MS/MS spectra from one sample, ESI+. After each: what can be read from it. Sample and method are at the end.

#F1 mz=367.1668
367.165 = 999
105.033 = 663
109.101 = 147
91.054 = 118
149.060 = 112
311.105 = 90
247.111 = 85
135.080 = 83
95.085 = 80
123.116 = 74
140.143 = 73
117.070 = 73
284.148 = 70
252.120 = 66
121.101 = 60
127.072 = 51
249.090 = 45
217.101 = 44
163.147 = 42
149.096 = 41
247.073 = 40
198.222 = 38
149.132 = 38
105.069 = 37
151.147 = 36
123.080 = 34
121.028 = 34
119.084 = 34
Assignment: Best ion formula, uncertain: C21H23N2O4+. It comes off at 16.5 min.
Peak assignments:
91.054 C7H7+
95.085 C7H11+
105.033 C7H5O+
105.069 C8H9+
109.101 C8H13+
117.070 C9H9+
121.028 C7H5O2+
121.101 C9H13+
123.080 C8H11O+
123.116 C9H15+
135.080 C9H11O+
149.060 C9H9O2+
149.096 C10H13O+
149.132 C11H17+
217.101 C17H13+ (C4H10N2O4 lost)
247.111 C18H15O+ (C3H8N2O3 lost)
249.090 C17H13O2+ (C4H10N2O2 lost)
367.165 precursor

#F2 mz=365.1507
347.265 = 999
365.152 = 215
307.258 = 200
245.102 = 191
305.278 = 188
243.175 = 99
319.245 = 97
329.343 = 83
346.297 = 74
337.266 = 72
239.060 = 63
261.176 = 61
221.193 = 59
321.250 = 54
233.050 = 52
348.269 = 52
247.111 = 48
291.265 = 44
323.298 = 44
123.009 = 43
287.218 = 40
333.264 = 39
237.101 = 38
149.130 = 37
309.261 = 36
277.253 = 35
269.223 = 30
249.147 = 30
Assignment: Best ion formula, uncertain: C24H22NaO2+. This ion alone may not settle the call. Some main peaks are unassigned, so the spectrum may be mixed. It comes off at 15.3 min.

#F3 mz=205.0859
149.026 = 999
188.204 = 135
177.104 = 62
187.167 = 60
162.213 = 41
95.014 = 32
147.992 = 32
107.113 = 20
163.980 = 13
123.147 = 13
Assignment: Best ion formula, uncertain: C12H13O3+. Some main peaks are unassigned, so the spectrum may be mixed. It comes off at 15.5 min.

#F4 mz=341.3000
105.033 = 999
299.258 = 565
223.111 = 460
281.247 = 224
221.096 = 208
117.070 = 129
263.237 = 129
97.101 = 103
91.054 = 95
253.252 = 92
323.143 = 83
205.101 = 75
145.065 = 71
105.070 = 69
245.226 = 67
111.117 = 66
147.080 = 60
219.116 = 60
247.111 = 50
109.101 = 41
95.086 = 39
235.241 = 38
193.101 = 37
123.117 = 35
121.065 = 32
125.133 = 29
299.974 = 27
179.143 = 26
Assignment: Low-mass fragments fit 117.070 C9H9+, 111.117 C8H15+, 105.070 C8H9+, 97.101 C7H13+, 91.054 C7H7+. It comes off at 16.4 min.

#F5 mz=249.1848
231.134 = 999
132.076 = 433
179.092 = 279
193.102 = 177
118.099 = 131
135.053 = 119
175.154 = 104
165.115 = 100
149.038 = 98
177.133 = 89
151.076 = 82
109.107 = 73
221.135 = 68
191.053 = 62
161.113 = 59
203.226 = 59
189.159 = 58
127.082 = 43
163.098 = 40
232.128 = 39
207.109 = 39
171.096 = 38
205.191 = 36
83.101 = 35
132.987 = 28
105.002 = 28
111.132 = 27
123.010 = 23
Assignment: The ion is C16H25O2+. A better scan would help confirm this. Some main peaks are unassigned, so the spectrum may be mixed. It comes off at 15.8 min.

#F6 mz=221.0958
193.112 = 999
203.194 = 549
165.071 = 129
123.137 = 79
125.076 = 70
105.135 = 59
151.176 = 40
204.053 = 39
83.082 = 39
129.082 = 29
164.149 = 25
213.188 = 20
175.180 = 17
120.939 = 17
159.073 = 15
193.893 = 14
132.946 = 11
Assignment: The ion is C16H13O+. A better scan would help confirm this. Some main peaks are unassigned, so the spectrum may be mixed. It comes off at 16.0 min.

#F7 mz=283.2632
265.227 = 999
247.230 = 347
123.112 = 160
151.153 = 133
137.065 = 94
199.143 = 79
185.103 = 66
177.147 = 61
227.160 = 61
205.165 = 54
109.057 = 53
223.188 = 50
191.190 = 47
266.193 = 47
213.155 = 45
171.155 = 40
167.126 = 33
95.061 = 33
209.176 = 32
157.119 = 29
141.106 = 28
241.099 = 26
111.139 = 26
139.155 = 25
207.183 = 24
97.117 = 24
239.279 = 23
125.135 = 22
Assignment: Best ion formula, uncertain: C18H35O2+. A better scan would help confirm this. Some main peaks are unassigned, so the spectrum may be mixed. It comes off at 16.8 min.

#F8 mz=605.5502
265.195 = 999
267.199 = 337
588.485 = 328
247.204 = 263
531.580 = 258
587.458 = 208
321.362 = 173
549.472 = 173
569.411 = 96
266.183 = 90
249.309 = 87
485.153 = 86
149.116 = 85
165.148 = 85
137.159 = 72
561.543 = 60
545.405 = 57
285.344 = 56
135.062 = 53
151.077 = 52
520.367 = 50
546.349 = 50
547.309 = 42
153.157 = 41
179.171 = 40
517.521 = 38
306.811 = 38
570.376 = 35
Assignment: Best ion formula, uncertain: C39H73O4+. It comes off at 16.3 min.

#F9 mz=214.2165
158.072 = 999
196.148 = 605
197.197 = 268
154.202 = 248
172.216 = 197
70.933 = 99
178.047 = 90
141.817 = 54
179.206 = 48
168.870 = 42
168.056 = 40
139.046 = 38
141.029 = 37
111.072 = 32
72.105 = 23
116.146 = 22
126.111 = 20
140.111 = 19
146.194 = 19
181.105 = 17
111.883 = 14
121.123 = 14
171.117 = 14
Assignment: Best ion formula, uncertain: C13H28NO+. A better scan would help confirm this. Some main peaks are unassigned, so the spectrum may be mixed. It comes off at 16.7 min.

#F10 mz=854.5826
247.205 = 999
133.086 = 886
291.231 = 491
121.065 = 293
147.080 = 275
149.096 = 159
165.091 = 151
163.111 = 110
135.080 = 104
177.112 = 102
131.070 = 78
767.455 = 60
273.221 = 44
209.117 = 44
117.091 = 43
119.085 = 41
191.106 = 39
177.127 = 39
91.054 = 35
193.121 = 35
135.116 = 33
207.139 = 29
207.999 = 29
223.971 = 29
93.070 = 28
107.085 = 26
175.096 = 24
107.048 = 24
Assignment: Tentatively CCCCCCCCCc1ccc(OCCOCCOCCOCCOCCOCCOCCOCCOCCOCCOCCOCCOCCOCCO)cc1 or a related isomer (C43H80O15, [M+NH4]+). Class: Phenol ethers. It comes off at 16.4 min.
Peak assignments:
117.091 C6H13O2+
119.085 C9H11+
121.065 C8H9O+
131.070 C6H11O3+
133.086 C6H13O3+
135.080 C9H11O+
147.080 C10H11O+
149.096 C10H13O+
163.111 C11H15O+
165.091 C10H13O2+
177.112 C8H17O4+
209.117 C12H17O3+
247.205 C17H27O+
273.221 C19H29O+
291.231 C19H31O2+
Ranked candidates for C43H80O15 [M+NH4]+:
CCCCCCCCCc1ccc(OCCOCCOCCOCCOCCOCCOCCOCCOCCOCCOCCOCCOCCOCCO)cc1 (23%)
CCC(C)CCC(CC)c1ccc(OCCOCCOCCOCCOCCOCCOCCOCCOCCOCCOCCOCCOCCOCCO)cc1 (4%)
CCCCCCC(C)(C)c1ccc(OCCOCCOCCOCCOCCOCCOCCOCCOCCOCCOCCOCCOCCOCCO)cc1 (3%)
none of these (70%)

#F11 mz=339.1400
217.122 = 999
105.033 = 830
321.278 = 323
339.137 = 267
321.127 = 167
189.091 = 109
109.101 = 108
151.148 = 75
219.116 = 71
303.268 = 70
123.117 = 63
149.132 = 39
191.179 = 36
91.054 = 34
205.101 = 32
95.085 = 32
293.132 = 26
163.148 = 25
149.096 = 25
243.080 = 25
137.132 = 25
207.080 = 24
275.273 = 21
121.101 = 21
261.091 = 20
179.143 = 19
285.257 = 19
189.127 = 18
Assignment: Best ion formula, uncertain: C15H24NaO7+. This spectrum alone may not be enough to confirm it. It comes off at 16.8 min.
Peak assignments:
105.033 C7H5O+
109.101 C8H13+
123.117 C9H15+
151.148 C11H19+ (C4H5NaO7 lost)
189.091 C12H13O2+ (C3H11NaO5 lost)
217.122 C14H17O2+ (CH7NaO5 lost)
339.137 precursor

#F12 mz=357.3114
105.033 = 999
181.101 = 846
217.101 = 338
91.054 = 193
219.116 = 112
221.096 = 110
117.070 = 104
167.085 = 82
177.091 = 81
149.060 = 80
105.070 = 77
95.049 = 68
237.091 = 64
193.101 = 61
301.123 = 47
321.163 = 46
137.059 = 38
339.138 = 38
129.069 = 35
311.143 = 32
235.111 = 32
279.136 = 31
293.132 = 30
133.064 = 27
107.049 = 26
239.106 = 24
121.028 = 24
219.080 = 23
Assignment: Low-mass fragments fit 117.070 C9H9+, 105.070 C8H9+, 95.049 C6H7O+, 91.054 C7H7+. It comes off at 15.9 min.

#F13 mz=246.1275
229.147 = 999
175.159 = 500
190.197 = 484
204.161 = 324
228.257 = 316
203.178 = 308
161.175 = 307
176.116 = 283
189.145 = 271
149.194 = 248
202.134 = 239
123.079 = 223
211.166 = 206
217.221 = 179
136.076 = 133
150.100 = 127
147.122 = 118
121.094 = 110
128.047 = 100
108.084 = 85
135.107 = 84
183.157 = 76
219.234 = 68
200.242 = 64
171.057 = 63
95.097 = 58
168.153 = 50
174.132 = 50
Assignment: No confident match or formula. It comes off at 15.9 min.

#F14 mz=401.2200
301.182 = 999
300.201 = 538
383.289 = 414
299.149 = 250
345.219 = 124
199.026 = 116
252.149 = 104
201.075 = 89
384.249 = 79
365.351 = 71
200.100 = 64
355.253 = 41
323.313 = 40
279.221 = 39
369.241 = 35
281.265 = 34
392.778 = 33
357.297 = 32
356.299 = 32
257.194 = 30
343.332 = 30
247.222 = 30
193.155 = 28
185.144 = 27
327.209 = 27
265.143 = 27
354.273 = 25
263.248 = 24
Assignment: Tentatively doxapram, CCN1CC(CCN2CCOCC2)C(c2ccccc2)(c2ccccc2)C1=O (C24H30N2O2, [M+Na]+). It comes off at 16.1 min.
Peak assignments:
301.182 C22H23N+•
345.219 C23H30NaO+ (CN2O lost)

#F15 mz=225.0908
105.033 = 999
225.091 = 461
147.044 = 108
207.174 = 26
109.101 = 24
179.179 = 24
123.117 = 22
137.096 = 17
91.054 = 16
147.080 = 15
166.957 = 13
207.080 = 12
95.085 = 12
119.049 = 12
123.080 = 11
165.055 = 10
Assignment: Tentatively Dibenzoylmethane, O=C(CC(=O)c1ccccc1)c1ccccc1 or a related isomer (C15H12O2, [M+H]+). Class: Linear 1,3-diarylpropanoids. It comes off at 15.3 min.
Peak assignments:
105.033 C7H5O+ (C8H8O lost)
147.044 C9H7O2+ (C6H6 lost)
225.091 precursor
Ranked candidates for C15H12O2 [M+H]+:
Dibenzoylmethane, O=C(CC(=O)c1ccccc1)c1ccccc1 (37%)
none of these (63%)

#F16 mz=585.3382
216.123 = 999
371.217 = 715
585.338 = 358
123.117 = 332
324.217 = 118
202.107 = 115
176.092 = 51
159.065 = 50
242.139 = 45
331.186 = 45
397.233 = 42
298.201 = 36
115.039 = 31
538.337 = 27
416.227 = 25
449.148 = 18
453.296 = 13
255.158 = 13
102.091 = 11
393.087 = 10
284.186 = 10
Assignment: Candidate ion formulas, none certain: C29H49N2O10+ 0.17. Low-mass fragments fit 123.117 C9H15+. It comes off at 15.8 min.

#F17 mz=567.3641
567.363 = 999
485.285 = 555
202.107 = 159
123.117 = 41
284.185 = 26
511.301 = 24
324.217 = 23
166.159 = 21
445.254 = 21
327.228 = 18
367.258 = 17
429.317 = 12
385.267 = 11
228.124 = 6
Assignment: Likely formula C30H50N2O8 ([M+H]+, ion C30H51N2O8+). It comes off at 15.1 min.
Peak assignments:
123.117 C9H15+
202.107 C9H16NO4+
284.185 C15H26NO4+
324.217 C18H30NO4+
485.285 C24H41N2O8+ (C6H10 lost)
511.301 C26H43N2O8+ (C4H8 lost)
567.363 precursor

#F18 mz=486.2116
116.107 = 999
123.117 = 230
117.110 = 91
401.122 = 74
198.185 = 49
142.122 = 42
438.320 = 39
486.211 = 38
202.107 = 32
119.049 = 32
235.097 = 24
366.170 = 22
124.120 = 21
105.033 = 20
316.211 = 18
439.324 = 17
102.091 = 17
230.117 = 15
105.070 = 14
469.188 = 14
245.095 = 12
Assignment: Best ion formula, uncertain: C26H32NO8+. It comes off at 15.4 min.
Peak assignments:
123.117 C9H15+
198.185 C12H24NO+
401.122 C21H21O8+ (C5H11N lost)
486.211 precursor

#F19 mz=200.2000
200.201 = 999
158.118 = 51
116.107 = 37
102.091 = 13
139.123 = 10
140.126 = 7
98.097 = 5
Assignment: Likely formula C12H25NO ([M+H]+, ion C12H26NO+). It comes off at 15.0 min.

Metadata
Sample origin: Homo sapiens
Instrument: LTQ Orbitrap Velos
Sample metadata: extract: MPLEx chloroform/methanol, lipid phase; material: primary human airway epithelial cells; time: 48 h; method: lipidomics, positive mode, LC-MS/MS, LTQ Orbitrap Velos; treatment: mock infection
Data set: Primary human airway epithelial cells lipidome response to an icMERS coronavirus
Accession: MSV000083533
